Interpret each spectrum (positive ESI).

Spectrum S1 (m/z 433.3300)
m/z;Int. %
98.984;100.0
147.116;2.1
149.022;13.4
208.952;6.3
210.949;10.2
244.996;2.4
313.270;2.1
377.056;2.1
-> Ion formula probably C27H45O4+. Much of the strong signal is not assigned to this ion. Retention 2030 s.

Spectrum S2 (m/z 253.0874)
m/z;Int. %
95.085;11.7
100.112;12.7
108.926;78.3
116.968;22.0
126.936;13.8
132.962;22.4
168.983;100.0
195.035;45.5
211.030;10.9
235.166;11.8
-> Low-mass fragments fit 95.085 C7H11+. Formula: undetermined. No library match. Retention 2035 s.

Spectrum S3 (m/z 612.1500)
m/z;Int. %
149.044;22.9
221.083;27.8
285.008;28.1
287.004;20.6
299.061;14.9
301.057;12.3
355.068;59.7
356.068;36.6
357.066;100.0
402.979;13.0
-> Low-mass fragments fit 149.044 C5H9O5+. Formula: undetermined. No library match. Retention 2040 s.

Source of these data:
Species: Mus musculus
MS platform: LTQ Orbitrap Velos
Study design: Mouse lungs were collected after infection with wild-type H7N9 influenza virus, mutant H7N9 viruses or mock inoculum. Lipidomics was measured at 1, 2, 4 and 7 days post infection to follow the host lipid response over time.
Material: lung
Method: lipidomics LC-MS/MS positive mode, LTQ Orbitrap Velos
Time: 2 days
Treatment: mock infection (PBS)
Project: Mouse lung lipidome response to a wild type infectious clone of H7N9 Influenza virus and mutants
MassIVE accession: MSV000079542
